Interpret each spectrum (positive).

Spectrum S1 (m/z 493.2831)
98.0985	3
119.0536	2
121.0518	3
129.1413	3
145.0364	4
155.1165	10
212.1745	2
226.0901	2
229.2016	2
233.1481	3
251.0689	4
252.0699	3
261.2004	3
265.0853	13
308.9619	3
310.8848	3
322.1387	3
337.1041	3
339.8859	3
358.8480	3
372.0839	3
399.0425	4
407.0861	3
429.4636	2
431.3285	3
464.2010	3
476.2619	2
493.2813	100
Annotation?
Tentative composition C28H37N4O4+. This scan alone may not settle the call. RT 151 s.

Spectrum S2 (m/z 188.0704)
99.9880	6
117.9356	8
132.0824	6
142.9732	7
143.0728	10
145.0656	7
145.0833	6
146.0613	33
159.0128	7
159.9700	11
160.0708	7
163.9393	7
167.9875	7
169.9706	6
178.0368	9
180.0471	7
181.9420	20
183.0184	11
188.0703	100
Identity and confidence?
Composition C11H10NO2+; not identified further. RT 55 s.

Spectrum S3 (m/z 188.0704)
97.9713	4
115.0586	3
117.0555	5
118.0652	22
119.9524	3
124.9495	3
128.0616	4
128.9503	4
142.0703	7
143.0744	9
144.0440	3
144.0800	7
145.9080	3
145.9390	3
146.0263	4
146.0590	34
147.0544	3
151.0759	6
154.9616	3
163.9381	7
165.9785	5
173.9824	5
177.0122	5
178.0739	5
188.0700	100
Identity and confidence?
Composition C11H10NO2+; not identified further. RT 57 s.

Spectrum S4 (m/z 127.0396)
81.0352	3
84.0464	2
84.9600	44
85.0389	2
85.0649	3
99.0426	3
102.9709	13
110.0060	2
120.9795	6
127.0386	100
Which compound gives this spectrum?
Tentative composition C6H7O3+. This scan alone may not settle the call. RT 77 s.

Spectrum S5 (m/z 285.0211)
86.1013	4
92.0484	21 = C6H6N+ loss of C4H4ClN3O2S
108.0448	14 = C6H6NO+ loss of C4H4ClN3OS
109.0471	4
125.0602	4
130.0120	4
133.0043	4
153.1239	4
156.0108	100 = C6H6NO2S+ loss of C4H4ClN3
157.0134	9
187.0064	4
187.0681	4
189.0847	4
205.1056	5
211.1170	4
216.1776	4
225.1441	5
229.1008	5
237.0349	4
241.1561	4
245.9677	4
254.1031	4
256.0491	4
264.9068	4
278.9426	5
279.9218	4
282.0129	4
285.0184	65 = C10H10ClN4O2S+ precursor
Annotation?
[M+H]+ of C10H9ClN4O2S; best candidate, uncertain: Sulfachloropyridazine, Nc1ccc(S(=O)(=O)Nc2ccc(Cl)nn2)cc1. Class: Benzene and substituted derivatives. RT 153 s.
Candidates for C10H9ClN4O2S [M+H]+, with the chance of each: Sulfachloropyridazine, Nc1ccc(S(=O)(=O)Nc2ccc(Cl)nn2)cc1 0.56 | Sulfaclozine, Nc1ccc(S(=O)(=O)Nc2cncc(Cl)n2)cc1 0.31 | sulfachlorpyrazine, Nc1ccc(S(=O)(=O)Nc2cnc(Cl)cn2)cc1 0.03 | not listed 0.10

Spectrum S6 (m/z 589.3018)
136.1060	3
164.0716	6 = C9H10NO2+
165.0938	4
205.0786	3
223.1293	3
225.1381	4
270.1337	3
312.9998	4
331.0397	3
343.0945	4
343.1677	100
344.1365	4
344.1702	26
345.0212	3
345.1703	3
376.9458	3
379.0711	4
383.1092	3
388.1941	4
465.2195	6 = C30H29N2O3+ loss of C3H12N2O3
467.2397	5 = C28H35O6+ loss of C5H6N4
472.1587	3
482.2103	3
494.3388	3
508.2191	3
580.6301	4
587.2888	5
589.3026	34 = C33H41N4O6+ precursor
Identity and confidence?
C33H41N4O6+; most likely C33H40N4O6 as [M+H]+. No structure assigned. RT 220 s.
Candidates for C33H40N4O6 [M+H]+, with the chance of each: C=CC1=C(C)C(CC2=NC(=Cc3[nH]c(CC4NC(=O)C(C)=C4CC)c(C)c3CCC(=O)O)C(CCC(=O)O)=C2C)NC1=O 0.43 | C=CC1=C(C)C(=O)NC1CC1=NC(=Cc2[nH]c(CC3NC(=O)C(CC)=C3C)c(C)c2CCC(=O)O)C(CCC(=O)O)=C1C 0.08 | not listed 0.49

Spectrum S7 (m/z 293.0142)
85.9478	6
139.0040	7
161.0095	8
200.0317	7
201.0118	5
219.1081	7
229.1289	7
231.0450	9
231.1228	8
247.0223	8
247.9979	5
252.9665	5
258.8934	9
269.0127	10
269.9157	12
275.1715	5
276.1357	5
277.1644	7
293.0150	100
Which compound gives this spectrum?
Tentative composition C9H10N4NaO2S2+. This scan alone may not settle the call. RT 136 s.

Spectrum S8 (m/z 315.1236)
105.0346	10 = C7H5O+ benzoyl
107.0721	8
124.9947	5
131.1688	6
149.0601	100 = C9H9O2+ (*CCOC(=O)c1ccccc1)
150.0584	15
162.9633	10
174.1415	7
186.0117	6
201.0208	6
203.0883	5
256.9695	7
261.9193	6
267.8671	7
273.8809	5
274.9233	8
293.9543	4
297.8611	5
299.1622	5
313.0384	5
313.1975	5
Which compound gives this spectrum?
[M+H]+ of C18H18O5, probably Diethylene glycol dibenzoate, O=C(OCCOCCOC(=O)c1ccccc1)c1ccccc1. This scan alone may not settle the call. RT 86 s.
Candidates for C18H18O5 [M+H]+, with the chance of each: Diethylene glycol dibenzoate, O=C(OCCOCCOC(=O)c1ccccc1)c1ccccc1 0.83 | not listed 0.17

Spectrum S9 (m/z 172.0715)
82.0535	6
84.9605	3
111.0984	4
125.0953	5
128.0447	59 = C4H6N3O2+ loss of C2H4O
129.0250	3
132.0074	7
142.9407	3
148.0134	5
148.9762	4
149.0118	3
149.0322	5
149.9589	2
150.0129	16
150.0523	4
152.9502	3
154.0646	3
160.0499	3
162.0352	2
168.0282	2
172.0722	100 = C6H10N3O3+ precursor
What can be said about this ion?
[M+H]+ of C6H9N3O3; best candidate, uncertain: Metronidazole, Cc1ncc([N+](=O)[O-])n1CCO. Class: Azoles. RT 42 s.
Candidates for C6H9N3O3 [M+H]+, with the chance of each: Metronidazole, Cc1ncc([N+](=O)[O-])n1CCO 0.67 | 2-(2-methyl-4-nitroimidazol-1-yl)ethanol, Cc1nc([N+](=O)[O-])cn1CCO 0.04 | 3-(2-hydroxyethyl)-1-methyl-1,3,5-triazine-2,4-dione, Cn1cnc(=O)n(CCO)c1=O 0.03 | not listed 0.26

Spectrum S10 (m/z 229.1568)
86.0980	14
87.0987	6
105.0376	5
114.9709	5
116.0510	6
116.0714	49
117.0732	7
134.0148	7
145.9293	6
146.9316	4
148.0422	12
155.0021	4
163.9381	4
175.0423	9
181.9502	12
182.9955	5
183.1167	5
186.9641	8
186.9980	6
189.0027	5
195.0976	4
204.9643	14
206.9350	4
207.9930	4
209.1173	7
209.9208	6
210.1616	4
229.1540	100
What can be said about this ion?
Composition C11H21N2O3+; not identified further. This scan alone may not settle the call. RT 61 s.

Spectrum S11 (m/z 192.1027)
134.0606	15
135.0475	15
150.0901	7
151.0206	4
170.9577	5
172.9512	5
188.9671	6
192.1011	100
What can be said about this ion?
Composition C11H14NO2+; not identified further. RT 126 s.

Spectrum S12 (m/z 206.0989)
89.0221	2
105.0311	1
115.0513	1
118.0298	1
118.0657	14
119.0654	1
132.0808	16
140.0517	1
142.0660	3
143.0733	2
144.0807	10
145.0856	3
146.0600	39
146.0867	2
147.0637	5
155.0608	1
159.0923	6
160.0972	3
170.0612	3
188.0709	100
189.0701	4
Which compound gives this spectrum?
Small ions: 144.0807 C10H10N+, 132.0808 C9H10N+, 118.0657 C8H8N+. RT 59 s.

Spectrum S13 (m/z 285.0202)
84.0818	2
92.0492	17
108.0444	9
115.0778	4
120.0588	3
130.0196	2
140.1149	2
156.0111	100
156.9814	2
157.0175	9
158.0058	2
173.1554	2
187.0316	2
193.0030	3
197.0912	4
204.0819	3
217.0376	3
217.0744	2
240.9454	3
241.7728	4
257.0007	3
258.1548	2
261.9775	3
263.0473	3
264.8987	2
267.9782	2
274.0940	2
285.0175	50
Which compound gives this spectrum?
Ranked ion formulas (unconfirmed): C10H10ClN4O2S+ (score 0.27, explains 63%). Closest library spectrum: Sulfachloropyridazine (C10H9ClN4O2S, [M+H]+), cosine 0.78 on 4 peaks; too weak to name it. RT 154 s.

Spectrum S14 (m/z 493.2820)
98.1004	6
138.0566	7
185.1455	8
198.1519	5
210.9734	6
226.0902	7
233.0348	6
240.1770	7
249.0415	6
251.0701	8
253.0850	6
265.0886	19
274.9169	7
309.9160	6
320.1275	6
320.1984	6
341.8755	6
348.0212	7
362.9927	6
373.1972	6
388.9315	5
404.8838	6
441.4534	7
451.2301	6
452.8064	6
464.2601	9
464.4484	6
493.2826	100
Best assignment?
Composition C28H37N4O4+; not identified further. This scan alone may not settle the call. RT 150 s.

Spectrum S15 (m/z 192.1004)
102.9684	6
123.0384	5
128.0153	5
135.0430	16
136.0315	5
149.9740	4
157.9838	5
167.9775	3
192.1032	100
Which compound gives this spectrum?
Tentative composition C11H14NO2+. This scan alone may not settle the call. RT 127 s.

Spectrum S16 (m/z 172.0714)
84.9609	7
100.0466	2
104.0083	2
107.0233	3 = C5H3N2O+ loss of CH7NO2
127.0796	2
128.0460	33 = C4H6N3O2+ loss of C2H4O
130.0045	3
130.9656	3
131.0513	2
137.0326	3
140.0013	2
143.9942	2
148.0154	2
149.9397	3
149.9816	1
150.0125	5
151.0221	2
154.9355	2
161.9780	2
162.0128	2
165.9951	2
172.0722	100 = C6H10N3O3+ precursor
Annotation?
C6H9N3O3, seen as [M+H]+; assigned to Metronidazole, Cc1ncc([N+](=O)[O-])n1CCO. This scan alone may not settle the call. RT 40 s.
Candidates for C6H9N3O3 [M+H]+, with the chance of each: Metronidazole, Cc1ncc([N+](=O)[O-])n1CCO 0.91 | not listed 0.09

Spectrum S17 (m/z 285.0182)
85.1017	4
92.0488	13 = C6H6N+ loss of C4H3NO6S
97.9905	3
108.0433	4 = C6H6NO+ loss of C4H3NO5S
118.0583	4
130.0647	3
147.0776	3
149.0607	3
156.0117	100 = C6H6NO2S+ loss of C4H3NO4
168.7986	4
169.9331	4
178.0850	4
195.1622	4
214.0325	3
216.0261	4
217.9149	4
227.8464	5
228.9051	3
228.9933	4
232.1763	5
234.0511	4
249.9163	3
249.9998	4
252.8650	3
256.0051	3
280.0616	5
280.9500	5
285.0199	32 = C10H9N2O6S+ precursor
Identity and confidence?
Tentative composition C10H9N2O6S+. RT 156 s.

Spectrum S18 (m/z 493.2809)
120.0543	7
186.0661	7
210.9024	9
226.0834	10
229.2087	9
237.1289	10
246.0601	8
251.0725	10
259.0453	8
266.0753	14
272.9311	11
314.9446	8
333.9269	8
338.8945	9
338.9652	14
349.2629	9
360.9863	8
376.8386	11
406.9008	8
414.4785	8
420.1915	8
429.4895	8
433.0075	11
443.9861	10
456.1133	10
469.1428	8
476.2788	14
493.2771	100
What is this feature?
Tentative composition C28H37N4O4+. This scan alone may not settle the call. RT 149 s.

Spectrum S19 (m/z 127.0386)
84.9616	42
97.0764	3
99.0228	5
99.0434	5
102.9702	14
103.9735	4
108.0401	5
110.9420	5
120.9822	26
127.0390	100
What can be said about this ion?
Tentative composition C6H7O3+. This scan alone may not settle the call. RT 92 s.

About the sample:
Species: Homo sapiens
Instrument: impact
Material: feces
Method: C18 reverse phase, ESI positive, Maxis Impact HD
Time: day 0
Extract: ethanol-water (9:1)
Clinical group: healthy
Data set: Malawi Legume Study
